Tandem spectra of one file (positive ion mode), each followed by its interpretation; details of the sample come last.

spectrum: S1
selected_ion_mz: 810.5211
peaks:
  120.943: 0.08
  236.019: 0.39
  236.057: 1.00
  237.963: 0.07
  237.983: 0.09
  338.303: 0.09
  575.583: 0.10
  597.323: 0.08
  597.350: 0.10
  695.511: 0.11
Likely the lipid PS 36:2 (C42H78NO10P, [M+Na]+). A better scan would help confirm this. Eluted at 632 s.
Peak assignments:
- 236.019: C10H6NO6+

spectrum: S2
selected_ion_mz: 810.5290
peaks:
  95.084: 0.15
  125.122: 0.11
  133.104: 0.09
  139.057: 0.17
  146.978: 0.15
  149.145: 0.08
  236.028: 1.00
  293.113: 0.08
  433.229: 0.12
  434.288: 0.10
Likely formula C42H78NO10P ([M+Na]+, ion C42H78NNaO10P+). A better scan would help confirm this. Eluted at 661 s.
Peak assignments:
- 236.028: C5H12NNaO6P+

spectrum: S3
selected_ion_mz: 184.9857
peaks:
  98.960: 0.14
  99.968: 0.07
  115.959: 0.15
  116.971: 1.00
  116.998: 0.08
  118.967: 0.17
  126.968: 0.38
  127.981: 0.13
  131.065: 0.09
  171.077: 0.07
Likely inorganic or metal-containing ion. Eluted at 680 s.

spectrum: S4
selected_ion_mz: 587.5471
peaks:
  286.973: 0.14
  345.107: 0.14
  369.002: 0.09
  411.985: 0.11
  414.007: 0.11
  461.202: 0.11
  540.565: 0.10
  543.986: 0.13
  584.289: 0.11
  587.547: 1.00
Composition C36H72N2NaO2+; not identified further. This ion alone may not settle the call. Eluted at 686 s.

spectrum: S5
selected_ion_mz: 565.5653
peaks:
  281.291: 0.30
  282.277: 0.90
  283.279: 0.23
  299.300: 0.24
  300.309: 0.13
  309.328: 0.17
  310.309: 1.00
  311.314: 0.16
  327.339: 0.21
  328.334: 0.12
[M+H]+ of C36H72N2O2; probably N-[2-(hexadecanoylamino)ethyl]octadecanamide, CCCCCCCCCCCCCCCCCC(=O)NCCNC(=O)CCCCCCCCCCCCCCC or a near isomer. Likely class: Fatty Acyls. A better scan would help confirm this. Eluted at 689 s.
Possible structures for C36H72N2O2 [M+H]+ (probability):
- 74% N-[2-(hexadecanoylamino)ethyl]octadecanamide, CCCCCCCCCCCCCCCCCC(=O)NCCNC(=O)CCCCCCCCCCCCCCC
- 26% other
Peak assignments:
- 282.277: C18H36NO+
- 309.328: C20H41N2+
- 310.309: C20H40NO+
- 327.339: C20H43N2O+

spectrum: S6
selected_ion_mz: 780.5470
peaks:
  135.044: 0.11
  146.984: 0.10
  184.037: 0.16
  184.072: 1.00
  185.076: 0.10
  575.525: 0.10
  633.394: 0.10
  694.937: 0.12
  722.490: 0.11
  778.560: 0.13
Tentatively the lipid PC 36:5 (C44H78NO8P, [M+H]+). Eluted at 699 s.
Peak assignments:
- 135.044: C8H7O2+
- 146.984: C4H4O4P+
- 184.037: C4H11NO5P+
- 184.072: C5H15NO4P+

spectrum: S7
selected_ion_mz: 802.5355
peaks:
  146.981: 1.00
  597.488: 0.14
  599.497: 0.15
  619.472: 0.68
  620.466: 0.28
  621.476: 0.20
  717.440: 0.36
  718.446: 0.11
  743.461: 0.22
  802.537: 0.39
Tentative composition C46H77NO8P+. Likely class: Glycerophospholipids. Eluted at 732 s.
Peak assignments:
- 743.461: C43H68O8P+ loss of C3H9N
- 802.537: C46H77NO8P+ precursor

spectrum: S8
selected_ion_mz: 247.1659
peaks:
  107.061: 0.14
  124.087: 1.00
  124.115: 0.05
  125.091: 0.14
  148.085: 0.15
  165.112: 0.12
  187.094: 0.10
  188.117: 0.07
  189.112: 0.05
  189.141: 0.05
Composition C12H19N6+; not identified further. A better scan would help confirm this. Eluted at 737 s.
Peak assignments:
- 107.061: C6H7N2+ loss of C6H12N4
- 124.087: C6H10N3+ loss of C6H9N3
- 165.112: C8H13N4+ loss of C4H6N2
- 188.117: C11H14N3+ loss of CH5N3
- 189.112: C10H13N4+ loss of C2H6N2

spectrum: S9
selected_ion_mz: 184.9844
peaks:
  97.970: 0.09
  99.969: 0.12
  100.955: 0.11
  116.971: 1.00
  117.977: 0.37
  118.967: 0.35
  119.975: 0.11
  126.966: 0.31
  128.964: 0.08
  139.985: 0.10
Likely inorganic or metal-containing ion. Eluted at 743 s.

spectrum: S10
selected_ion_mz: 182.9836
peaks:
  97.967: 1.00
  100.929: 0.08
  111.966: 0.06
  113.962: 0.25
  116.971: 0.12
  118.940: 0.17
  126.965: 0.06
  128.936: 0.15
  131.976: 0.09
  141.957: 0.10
Likely inorganic or metal-containing ion. Eluted at 754 s.

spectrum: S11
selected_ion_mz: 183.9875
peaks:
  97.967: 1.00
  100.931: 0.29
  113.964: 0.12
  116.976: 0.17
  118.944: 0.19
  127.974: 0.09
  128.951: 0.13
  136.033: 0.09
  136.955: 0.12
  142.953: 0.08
Likely inorganic or metal-containing ion. A better scan would help confirm this. Eluted at 778 s.

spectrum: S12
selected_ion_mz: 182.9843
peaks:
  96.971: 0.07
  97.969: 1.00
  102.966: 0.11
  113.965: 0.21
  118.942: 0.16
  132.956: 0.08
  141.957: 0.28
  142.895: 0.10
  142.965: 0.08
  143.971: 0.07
Likely inorganic or metal-containing ion. Eluted at 801 s.

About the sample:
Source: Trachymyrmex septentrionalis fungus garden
Mass spectrometer: maXis
Preparation in this study: Fungus gardens extracted with dichloromethane:methanol 2:1; UltiMate 3000 UPLC, Kinetex C18 1.7 um 50x2.1 mm column, maXis Q-TOF, ESI positive.
Extract: dichloromethane-methanol 2:1
Latitude and longitude as deposited: 33.08 N, 81.77 W
Method: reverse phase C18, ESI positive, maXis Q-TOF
Material: fungus garden
Dataset: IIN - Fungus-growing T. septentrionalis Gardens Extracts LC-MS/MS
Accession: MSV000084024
